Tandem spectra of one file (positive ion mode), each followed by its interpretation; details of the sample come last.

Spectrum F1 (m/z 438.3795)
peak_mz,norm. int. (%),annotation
52.9019,3,
64.9799,3,
71.0859,3,
89.0598,100,
90.0631,5,
91.8920,11,
102.0284,3,
133.0861,72,
134.0895,6,
149.1955,3,
151.0968,7,C6H15O4+
177.1123,7,
183.2236,4,
195.1229,9,C8H19O5+
239.1492,74,C10H23O6+
240.1523,8,
254.7187,3,
280.1143,3,
303.0343,3,
ID: C23H52NO6+; most likely C23H48O6 as [M+NH4]+. No structure assigned. Likely class: Organooxygen compounds. Observed at 387 s.
Candidates for C23H48O6 [M+NH4]+, with the chance of each: 2-[2-[2-[2-(2-tridecoxyethoxy)ethoxy]ethoxy]ethoxy]ethanol, CCCCCCCCCCCCCOCCOCCOCCOCCOCCO (13%); CCCCCCCCCCCC(C)OCCOCCOCCOCCOCCO (in silico) (8%); CCCCCCCC(CCCCC)OCCOCCOCCOCCOCCO (3%); none of these (76%)

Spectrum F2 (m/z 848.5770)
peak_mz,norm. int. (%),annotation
55.0548,23,C4H7+
67.0547,20,C5H7+
69.0703,76,C5H9+
81.0701,24,C6H9+
83.0858,36,C6H11+
86.0966,62,C5H12N+
89.0598,19,
95.0856,16,C7H11+
97.1013,47,C7H13+
107.0857,26,C8H11+
111.0442,24,C6H7O2+
125.0963,70,C8H13O+
146.9820,100,C2H5NaO4P+
153.0912,16,C9H13O2+
171.1019,46,C9H15O3+
175.0968,17,C8H15O4+
184.0736,28,
189.1123,61,C9H17O4+
215.1280,15,C11H19O4+
221.1538,15,C14H21O2+
229.1437,33,C12H21O4+
239.1644,19,C14H23O3+
243.1594,18,C13H23O4+
257.1751,57,C14H25O4+
287.1851,21,C15H27O5+
301.2016,28,C16H29O5+
315.2167,37,C17H31O5+
343.2483,31,C19H35O5+
ID: Tentative composition C46H84NNaO9P+. This ion alone may not settle the call. Observed at 387 s.

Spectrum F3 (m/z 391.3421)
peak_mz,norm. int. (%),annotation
57.0704,10,C4H9+
71.0859,14,C5H11+
89.0599,100,
90.0632,4,
92.8913,2,
97.0649,3,
107.0704,8,C4H11O3+
133.0861,39,
134.0894,3,
149.0236,95,
150.0268,10,
151.0967,16,C6H15O4+
167.0340,5,
177.1124,7,
184.8890,2,
195.1228,51,C8H19O5+
196.1262,4,
244.8247,2,
308.0437,2,
319.2826,2,
376.2600,7,
ID: Tentatively 2-[2-[2-(2-tetradecoxyethoxy)ethoxy]ethoxy]ethanol, CCCCCCCCCCCCCCOCCOCCOCCOCCO or a related isomer (C22H46O5, [M+H]+). Likely class: Organooxygen compounds. Observed at 388 s.
Candidates for C22H46O5 [M+H]+, with the chance of each: 2-[2-[2-(2-tetradecoxyethoxy)ethoxy]ethoxy]ethanol, CCCCCCCCCCCCCCOCCOCCOCCOCCO (65%); none of these (35%)

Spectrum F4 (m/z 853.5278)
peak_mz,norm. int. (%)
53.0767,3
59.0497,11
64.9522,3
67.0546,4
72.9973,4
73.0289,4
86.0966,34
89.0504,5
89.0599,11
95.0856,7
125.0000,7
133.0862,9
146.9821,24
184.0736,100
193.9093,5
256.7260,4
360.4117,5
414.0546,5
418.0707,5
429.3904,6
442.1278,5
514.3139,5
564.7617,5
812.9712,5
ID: Low-mass fragments fit 133.0862 C6H13O3+, 95.0856 C7H11+, 89.0599 C4H9O2+, 86.0966 C5H12N+, 59.0497 C3H7O+. Observed at 388 s.

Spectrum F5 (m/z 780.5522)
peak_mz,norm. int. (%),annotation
55.0548,2,
57.0704,6,C4H9+
67.0547,8,C5H7+
69.0703,3,
71.0733,4,
71.0859,5,C5H11+
81.0701,11,C6H9+
83.0857,3,
85.1013,3,
86.0966,54,C5H12N+
87.0999,2,
95.0856,10,C7H11+
109.1013,4,C8H13+
123.1169,2,
125.0000,3,
146.9819,100,
184.0735,45,C5H15NO4P+
ID: Tentative composition C44H79NO8P+. Likely class: Glycerophospholipids. Observed at 388 s.

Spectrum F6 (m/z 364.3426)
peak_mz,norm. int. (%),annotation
57.0704,2,
73.0287,3,
89.0598,78,
90.0632,4,
107.0703,4,C4H11O3+
133.0861,13,
151.0967,100,C6H15O4+
152.1000,6,
ID: Tentatively 2-[2-(2-tetradecoxyethoxy)ethoxy]ethanol, CCCCCCCCCCCCCCOCCOCCOCCO or a related isomer (C20H42O4, [M+NH4]+). Likely class: Organooxygen compounds. Observed at 389 s.
Candidates for C20H42O4 [M+NH4]+, with the chance of each: 2-[2-(2-tetradecoxyethoxy)ethoxy]ethanol, CCCCCCCCCCCCCCOCCOCCOCCO (52%); 2-[2-(2-tetradecan-2-yloxyethoxy)ethoxy]ethanol, CCCCCCCCCCCCC(C)OCCOCCOCCO (5%); none of these (43%)

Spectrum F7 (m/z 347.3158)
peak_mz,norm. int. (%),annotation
57.0704,5,C4H9+
69.0702,2,
73.0288,2,
81.0701,3,
89.0599,100,
90.0632,4,
90.9767,4,
100.8683,3,
101.0598,4,
107.0705,4,
113.0601,3,
123.0806,3,
127.0524,2,
133.0861,15,
151.0967,66,C6H15O4+
152.0999,3,
169.0860,4,
258.2978,2,
263.9644,2,
287.0197,2,
294.7371,3,
336.4021,3,
337.7571,3,
ID: Likely 2-[2-(2-tetradecoxyethoxy)ethoxy]ethanol, CCCCCCCCCCCCCCOCCOCCOCCO or a close isomer (C20H42O4, [M+H]+). Likely class: Organooxygen compounds. Observed at 389 s.
Candidates for C20H42O4 [M+H]+, with the chance of each: 2-[2-(2-tetradecoxyethoxy)ethoxy]ethanol, CCCCCCCCCCCCCCOCCOCCOCCO (73%); none of these (27%)

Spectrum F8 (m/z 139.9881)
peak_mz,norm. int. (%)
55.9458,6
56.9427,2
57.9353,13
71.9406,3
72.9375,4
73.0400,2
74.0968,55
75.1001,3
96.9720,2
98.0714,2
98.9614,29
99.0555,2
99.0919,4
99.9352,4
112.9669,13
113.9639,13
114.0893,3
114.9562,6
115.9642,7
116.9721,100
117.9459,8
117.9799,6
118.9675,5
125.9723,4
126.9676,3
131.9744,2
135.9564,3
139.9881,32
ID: Likely inorganic or metal-containing ion. Observed at 389 s.

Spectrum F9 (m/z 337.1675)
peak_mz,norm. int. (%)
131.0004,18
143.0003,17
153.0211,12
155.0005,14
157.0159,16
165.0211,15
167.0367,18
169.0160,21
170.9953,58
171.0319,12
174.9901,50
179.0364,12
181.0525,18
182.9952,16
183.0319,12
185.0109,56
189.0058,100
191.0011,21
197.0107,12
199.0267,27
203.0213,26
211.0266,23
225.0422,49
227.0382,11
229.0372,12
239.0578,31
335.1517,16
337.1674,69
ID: Likely metal adduct ion. Observed at 390 s.

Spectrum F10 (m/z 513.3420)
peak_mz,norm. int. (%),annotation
55.0548,16,C4H7+
67.0546,17,C5H7+
69.0339,6,C4H5O+
69.0703,82,C5H9+
79.0545,12,C6H7+
81.0702,11,C6H9+
83.0858,17,C6H11+
89.0598,6,
93.0701,9,C7H9+
97.1014,69,C7H13+
107.0857,25,C8H11+
109.0649,10,C7H9O+
109.1014,6,C8H13+
125.0963,100,C8H13O+
126.0997,8,
135.0807,11,C9H11O+
143.1068,6,C8H15O2+
153.0913,32,C9H13O2+
171.1018,54,C9H15O3+
172.1053,7,
189.1124,75,C9H17O4+
190.1158,6,
221.1541,23,C14H21O2+
239.1645,27,C14H23O3+
257.1751,67,C14H25O4+
258.1785,10,
427.2693,26,C23H39O7+
513.3427,27,C28H49O8+ (precursor)
ID: Tentative composition C28H49O8+. Observed at 391 s.

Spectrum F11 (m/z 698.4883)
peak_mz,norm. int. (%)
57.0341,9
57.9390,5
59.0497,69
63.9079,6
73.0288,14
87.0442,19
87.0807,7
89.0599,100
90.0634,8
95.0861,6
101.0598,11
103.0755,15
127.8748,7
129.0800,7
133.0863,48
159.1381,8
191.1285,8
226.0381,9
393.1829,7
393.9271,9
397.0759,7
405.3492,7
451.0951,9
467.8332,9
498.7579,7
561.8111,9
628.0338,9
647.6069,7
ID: Low-mass fragments fit 159.1381 C9H19O2+, 133.0863 C6H13O3+, 103.0755 C5H11O2+, 101.0598 C5H9O2+, 89.0599 C4H9O2+, 87.0807 C5H11O+, 87.0442 C4H7O2+, 73.0288 C3H5O2+, 59.0497 C3H7O+. Often a marker: 133.0863 (polyethylene glycol unit), 89.0599 (polyethylene glycol unit); isomers are possible. Observed at 392 s.

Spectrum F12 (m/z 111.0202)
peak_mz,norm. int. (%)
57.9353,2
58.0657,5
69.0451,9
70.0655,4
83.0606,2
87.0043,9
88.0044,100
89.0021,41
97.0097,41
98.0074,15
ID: No annotation. Observed at 393 s.

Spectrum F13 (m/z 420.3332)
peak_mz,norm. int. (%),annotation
57.0704,11,C4H9+ from *CCCC
71.0859,5,C5H11+
73.0287,2,
89.0596,2,
91.8921,6,
101.0600,2,
109.1014,4,
122.1446,2,
127.1117,4,C8H15O+ from *C(=O)C(CC)CCCC
149.0236,8,
171.1381,100,C10H19O2+ from *CCOC(=O)C(CC)CCCC
172.1416,10,
195.1226,2,
211.1403,2,
211.1501,3,
316.1992,3,
ID: Likely Triethylene glycol bis(2-ethylhexanoate), CCCCC(CC)C(=O)OCCOCCOCCOC(=O)C(CC)CCCC (C22H42O6, [M+NH4]+). Observed at 394 s.
Candidates for C22H42O6 [M+NH4]+, with the chance of each: Triethylene glycol bis(2-ethylhexanoate), CCCCC(CC)C(=O)OCCOCCOCCOC(=O)C(CC)CCCC (84%); none of these (16%)

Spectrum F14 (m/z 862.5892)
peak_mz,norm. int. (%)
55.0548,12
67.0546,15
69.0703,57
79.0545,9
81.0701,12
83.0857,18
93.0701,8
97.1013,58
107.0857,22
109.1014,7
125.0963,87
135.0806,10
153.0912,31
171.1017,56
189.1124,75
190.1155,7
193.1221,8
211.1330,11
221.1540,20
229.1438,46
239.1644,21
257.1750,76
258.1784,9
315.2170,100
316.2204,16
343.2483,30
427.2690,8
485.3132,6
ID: Low-mass fragments fit 171.1017 C9H15O3+, 153.0912 C9H13O2+, 135.0806 C9H11O+, 125.0963 C8H13O+, 109.1014 C8H13+, 107.0857 C8H11+, 97.1013 C7H13+, 93.0701 C7H9+, 83.0857 C6H11+, 81.0701 C6H9+, 79.0545 C6H7+, 69.0703 C5H9+, 67.0546 C5H7+. Observed at 396 s.

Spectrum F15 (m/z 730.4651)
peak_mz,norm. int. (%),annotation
59.0497,13,C3H7O+
73.0289,2,
86.0966,21,C5H12N+
87.0443,4,
89.0598,13,
97.1016,2,
125.0000,5,
133.0861,5,
146.9819,5,C2H5NaO4P+
147.1017,2,
184.0736,100,
185.0771,4,
ID: Tentative composition C36H70NNaO10P+. Observed at 398 s.

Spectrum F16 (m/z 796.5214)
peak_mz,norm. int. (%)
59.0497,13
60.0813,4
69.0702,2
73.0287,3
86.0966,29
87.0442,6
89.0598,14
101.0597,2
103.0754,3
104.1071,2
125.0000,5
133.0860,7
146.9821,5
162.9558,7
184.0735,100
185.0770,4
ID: Low-mass fragments fit 133.0860 C6H13O3+, 89.0598 C4H9O2+, 87.0442 C4H7O2+, 86.0966 C5H12N+, 59.0497 C3H7O+. Observed at 399 s.

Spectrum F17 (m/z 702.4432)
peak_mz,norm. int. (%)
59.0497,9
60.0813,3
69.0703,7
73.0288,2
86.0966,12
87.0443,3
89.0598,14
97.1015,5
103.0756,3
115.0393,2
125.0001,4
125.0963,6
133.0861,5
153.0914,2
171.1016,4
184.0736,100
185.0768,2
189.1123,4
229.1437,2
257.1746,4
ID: Low-mass fragments fit 133.0861 C6H13O3+, 125.0963 C8H13O+, 89.0598 C4H9O2+, 86.0966 C5H12N+, 69.0703 C5H9+, 59.0497 C3H7O+. Observed at 400 s.

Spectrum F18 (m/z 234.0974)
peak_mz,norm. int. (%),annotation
57.0704,3,
67.9187,2,
73.0288,100,C3H5O2+
74.0322,4,
91.8921,3,
101.0598,3,
116.0707,6,C5H10NO2+
133.1026,2,
151.0327,7,
152.2011,2,
188.0920,43,C8H14NO4+
189.0954,5,
189.8880,3,
198.2075,2,
209.1277,2,
212.9058,2,
217.1077,4,
234.0975,22,C9H16NO6+ (precursor)
ID: C9H16NO6+; most likely C9H15NO6 as [M+H]+. No structure assigned. Likely class: Carboxylic acids and derivatives. A better scan would help confirm this. Observed at 401 s.
Candidates for C9H15NO6 [M+H]+, with the chance of each: 2-[bis(2-formyloxyethyl)amino]ethyl formate, O=COCCN(CCOC=O)CCOC=O (41%); 3-[bis(2-formyloxyethyl)amino]propanoic acid, O=COCCN(CCOC=O)CCC(=O)O (4%); none of these (55%)

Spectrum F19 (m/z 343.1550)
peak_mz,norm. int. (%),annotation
50.0030,2,
60.0449,2,
70.9535,2,
83.0675,2,
89.0599,4,
91.8903,4,
91.8928,3,
105.0336,76,C7H5O+
106.0368,4,
109.1013,2,
162.9065,3,
163.0756,100,C10H11O2+
164.0789,12,
193.8935,3,
263.8340,3,
ID: [M+H]+ of C20H22O5; best candidate, uncertain: Di(propylene glycol) dibenzoate, CC(COCC(C)OC(=O)c1ccccc1)OC(=O)c1ccccc1. Likely class: Benzene and substituted derivatives. Observed at 401 s.
Candidates for C20H22O5 [M+H]+, with the chance of each: Di(propylene glycol) dibenzoate, CC(COCC(C)OC(=O)c1ccccc1)OC(=O)c1ccccc1 (60%); 2-(2-benzoyloxypropoxy)propyl benzoate, CC(COC(=O)c1ccccc1)OCC(C)OC(=O)c1ccccc1 (11%); 3-(3-benzoyloxypropoxy)propyl benzoate, O=C(OCCCOCCCOC(=O)c1ccccc1)c1ccccc1 (10%); 2-(1-benzoyloxypropan-2-yloxy)propyl benzoate, CC(COC(=O)c1ccccc1)OC(C)COC(=O)c1ccccc1 (9%); none of these (10%)

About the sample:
Sample origin: Mus musculus
Mass spectrometer: Q Exactive
Preparation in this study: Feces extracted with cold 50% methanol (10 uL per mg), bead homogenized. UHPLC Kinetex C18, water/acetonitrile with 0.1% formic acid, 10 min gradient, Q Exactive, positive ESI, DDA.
Material: serum
Method: C18 positive mode DDA Q Exactive
Project: Maternal Infant Mouse Antibiotics
